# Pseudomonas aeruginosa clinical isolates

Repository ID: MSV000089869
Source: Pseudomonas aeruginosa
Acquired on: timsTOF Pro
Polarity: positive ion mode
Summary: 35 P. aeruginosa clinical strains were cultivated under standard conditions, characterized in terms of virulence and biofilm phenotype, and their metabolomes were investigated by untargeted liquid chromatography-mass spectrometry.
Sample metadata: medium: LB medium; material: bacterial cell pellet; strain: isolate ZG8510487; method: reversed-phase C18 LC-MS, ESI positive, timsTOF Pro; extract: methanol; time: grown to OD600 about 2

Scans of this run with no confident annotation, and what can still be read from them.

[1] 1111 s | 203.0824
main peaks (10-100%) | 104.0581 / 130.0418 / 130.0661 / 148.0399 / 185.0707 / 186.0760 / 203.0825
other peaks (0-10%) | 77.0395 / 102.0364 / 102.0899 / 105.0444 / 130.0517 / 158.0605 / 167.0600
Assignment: Tentatively Vasicinone, O=c1c2ccccc2nc2n1CCC2O (C11H10N2O2, [M+H]+). Class: Diazanaphthalenes. (p = 0.63).
Ranked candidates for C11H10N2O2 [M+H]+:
  0.63 Vasicinone, O=c1c2ccccc2nc2n1CCC2O
  0.37 other
Fragment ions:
  77.0395 = C6H5+
  105.0444 = C6H5N2+ loss of C5H6O2
  130.0418 = C9H6O+•
  130.0661 = C9H8N+ loss of C2H3NO2
  148.0399 = C8H6NO2+ loss of C3H5N
  158.0605 = C10H8NO+ loss of CH3NO
  167.0600 = C11H7N2+ loss of 2 H2O
  185.0707 = C11H9N2O+ loss of H2O
  203.0825 = C11H11N2O2+ (precursor)

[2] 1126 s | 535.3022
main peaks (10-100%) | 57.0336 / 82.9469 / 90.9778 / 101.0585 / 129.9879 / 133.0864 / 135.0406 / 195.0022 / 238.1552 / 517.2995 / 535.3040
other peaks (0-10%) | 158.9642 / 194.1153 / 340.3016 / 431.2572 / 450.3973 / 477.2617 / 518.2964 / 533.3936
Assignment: By mass alone: 133.0864 C6H13O3+, 57.0336 C3H5O+.

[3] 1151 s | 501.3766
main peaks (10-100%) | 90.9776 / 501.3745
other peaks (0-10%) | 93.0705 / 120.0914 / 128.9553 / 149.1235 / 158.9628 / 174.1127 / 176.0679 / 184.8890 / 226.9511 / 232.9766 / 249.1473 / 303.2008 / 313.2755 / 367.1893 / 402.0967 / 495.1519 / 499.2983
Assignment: By mass alone: 174.1127 C8H16NO3+, 93.0705 C7H9+.

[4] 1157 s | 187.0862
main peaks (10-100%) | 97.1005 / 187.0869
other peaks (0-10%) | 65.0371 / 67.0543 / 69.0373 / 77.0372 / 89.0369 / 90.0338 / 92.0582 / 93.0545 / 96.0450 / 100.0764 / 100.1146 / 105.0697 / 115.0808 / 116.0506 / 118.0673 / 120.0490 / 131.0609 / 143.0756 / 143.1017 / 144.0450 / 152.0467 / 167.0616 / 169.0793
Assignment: Composition C11H11N2O+; not identified further. A better scan would help confirm this.

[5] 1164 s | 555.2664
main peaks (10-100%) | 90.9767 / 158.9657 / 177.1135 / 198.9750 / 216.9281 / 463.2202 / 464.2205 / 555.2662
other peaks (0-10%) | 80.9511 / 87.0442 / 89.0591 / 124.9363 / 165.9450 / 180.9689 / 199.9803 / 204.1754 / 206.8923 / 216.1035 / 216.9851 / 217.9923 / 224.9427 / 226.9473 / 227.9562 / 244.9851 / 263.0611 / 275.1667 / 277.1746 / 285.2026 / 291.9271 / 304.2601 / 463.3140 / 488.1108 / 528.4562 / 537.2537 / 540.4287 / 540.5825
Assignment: By mass alone: 89.0591 C4H9O2+, 87.0442 C4H7O2+.

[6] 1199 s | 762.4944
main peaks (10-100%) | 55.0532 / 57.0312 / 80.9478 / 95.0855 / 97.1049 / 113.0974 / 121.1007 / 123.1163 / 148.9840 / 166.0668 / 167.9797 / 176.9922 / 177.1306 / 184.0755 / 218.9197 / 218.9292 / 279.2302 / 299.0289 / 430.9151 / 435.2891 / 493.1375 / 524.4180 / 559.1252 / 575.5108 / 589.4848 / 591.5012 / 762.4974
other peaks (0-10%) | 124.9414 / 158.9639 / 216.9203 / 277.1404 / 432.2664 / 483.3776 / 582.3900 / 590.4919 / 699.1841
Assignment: By mass alone: 123.1163 C9H15+, 121.1007 C9H13+, 95.0855 C7H11+.

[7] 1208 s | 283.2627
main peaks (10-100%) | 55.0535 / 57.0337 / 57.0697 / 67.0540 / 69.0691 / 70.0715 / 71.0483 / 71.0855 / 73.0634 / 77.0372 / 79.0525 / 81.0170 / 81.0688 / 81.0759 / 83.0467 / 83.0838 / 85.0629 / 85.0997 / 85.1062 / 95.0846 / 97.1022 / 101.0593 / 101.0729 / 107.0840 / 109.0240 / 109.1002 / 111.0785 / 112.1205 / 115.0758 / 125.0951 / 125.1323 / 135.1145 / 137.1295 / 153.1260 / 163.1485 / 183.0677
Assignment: C18H35O2+; most likely C18H34O2 as [M+H]+. No structure assigned.

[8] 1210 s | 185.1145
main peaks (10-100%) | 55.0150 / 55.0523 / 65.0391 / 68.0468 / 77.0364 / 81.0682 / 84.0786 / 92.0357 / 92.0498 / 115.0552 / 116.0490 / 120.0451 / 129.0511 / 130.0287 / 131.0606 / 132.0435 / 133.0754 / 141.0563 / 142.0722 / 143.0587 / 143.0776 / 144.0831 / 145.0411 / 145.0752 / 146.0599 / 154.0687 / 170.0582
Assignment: Mass differences fit C4H8 to 129.0511.

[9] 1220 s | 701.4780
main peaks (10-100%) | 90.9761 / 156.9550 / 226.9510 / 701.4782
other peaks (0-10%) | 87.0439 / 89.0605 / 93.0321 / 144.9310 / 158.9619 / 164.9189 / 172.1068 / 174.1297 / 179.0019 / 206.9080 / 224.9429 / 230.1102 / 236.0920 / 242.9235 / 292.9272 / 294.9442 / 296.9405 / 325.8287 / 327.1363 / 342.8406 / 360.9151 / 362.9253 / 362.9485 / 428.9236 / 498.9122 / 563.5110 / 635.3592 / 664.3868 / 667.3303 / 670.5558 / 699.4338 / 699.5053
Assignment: By mass alone: 89.0605 C4H9O2+, 87.0439 C4H7O2+.

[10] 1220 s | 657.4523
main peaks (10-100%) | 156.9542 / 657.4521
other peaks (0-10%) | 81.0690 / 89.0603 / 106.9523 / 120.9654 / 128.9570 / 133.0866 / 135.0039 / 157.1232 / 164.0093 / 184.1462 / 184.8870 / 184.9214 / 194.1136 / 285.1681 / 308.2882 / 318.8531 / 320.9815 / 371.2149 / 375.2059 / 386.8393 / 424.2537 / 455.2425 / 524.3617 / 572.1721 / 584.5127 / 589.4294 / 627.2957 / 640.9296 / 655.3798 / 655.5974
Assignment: By mass alone: 133.0866 C6H13O3+, 89.0603 C4H9O2+.

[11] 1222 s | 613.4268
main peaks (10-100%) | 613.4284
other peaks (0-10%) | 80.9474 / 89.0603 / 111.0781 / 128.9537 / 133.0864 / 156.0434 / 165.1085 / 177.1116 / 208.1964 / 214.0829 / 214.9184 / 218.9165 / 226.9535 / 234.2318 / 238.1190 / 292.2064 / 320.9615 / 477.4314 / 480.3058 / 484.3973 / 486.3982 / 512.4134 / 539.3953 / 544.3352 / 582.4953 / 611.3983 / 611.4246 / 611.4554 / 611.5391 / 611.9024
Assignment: By mass alone: 133.0864 C6H13O3+, 89.0603 C4H9O2+.

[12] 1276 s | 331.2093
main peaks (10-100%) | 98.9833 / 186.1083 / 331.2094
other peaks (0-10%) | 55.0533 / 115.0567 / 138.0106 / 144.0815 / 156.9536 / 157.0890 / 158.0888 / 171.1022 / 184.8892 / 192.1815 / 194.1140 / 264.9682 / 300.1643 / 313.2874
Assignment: Unassigned.

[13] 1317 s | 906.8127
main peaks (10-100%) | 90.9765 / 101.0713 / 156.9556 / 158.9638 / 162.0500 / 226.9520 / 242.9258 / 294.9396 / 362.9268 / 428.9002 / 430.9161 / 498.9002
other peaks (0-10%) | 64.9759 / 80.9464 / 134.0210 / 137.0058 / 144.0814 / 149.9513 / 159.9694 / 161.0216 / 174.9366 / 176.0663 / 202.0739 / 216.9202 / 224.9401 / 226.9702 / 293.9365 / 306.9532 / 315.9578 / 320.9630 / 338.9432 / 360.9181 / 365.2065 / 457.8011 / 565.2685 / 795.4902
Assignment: By mass alone: 144.0814 C10H10N+, 101.0713 C4H9N2O+.

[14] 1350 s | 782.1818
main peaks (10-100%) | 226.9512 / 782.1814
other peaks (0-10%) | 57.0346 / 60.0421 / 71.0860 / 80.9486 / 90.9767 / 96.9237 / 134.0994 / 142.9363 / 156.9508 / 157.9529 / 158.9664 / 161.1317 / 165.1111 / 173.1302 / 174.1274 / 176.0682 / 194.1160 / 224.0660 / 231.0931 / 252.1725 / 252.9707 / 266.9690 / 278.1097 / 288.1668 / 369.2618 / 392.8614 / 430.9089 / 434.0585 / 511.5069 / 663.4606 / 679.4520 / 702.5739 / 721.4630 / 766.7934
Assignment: By mass alone: 174.1274 C12H16N+, 71.0860 C5H11+.

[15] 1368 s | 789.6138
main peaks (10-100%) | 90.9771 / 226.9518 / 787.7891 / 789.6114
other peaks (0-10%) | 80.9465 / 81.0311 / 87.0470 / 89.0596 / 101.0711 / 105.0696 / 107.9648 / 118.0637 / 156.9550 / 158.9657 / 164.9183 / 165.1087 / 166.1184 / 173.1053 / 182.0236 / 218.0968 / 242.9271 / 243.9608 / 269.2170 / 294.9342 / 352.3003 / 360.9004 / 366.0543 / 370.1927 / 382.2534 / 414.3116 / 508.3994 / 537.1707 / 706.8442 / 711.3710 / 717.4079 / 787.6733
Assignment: By mass alone: 105.0696 C8H9+, 101.0711 C4H9N2O+, 89.0596 C4H9O2+.

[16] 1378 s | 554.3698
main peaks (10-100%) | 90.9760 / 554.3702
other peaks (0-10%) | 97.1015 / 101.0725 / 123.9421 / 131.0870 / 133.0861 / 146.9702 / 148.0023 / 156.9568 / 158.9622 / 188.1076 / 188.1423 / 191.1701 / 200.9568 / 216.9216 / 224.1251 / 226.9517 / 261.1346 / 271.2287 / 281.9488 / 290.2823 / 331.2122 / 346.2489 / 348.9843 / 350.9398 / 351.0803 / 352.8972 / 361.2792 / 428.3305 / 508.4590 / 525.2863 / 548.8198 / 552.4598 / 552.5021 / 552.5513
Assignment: By mass alone: 133.0861 C6H13O3+, 97.1015 C7H13+.
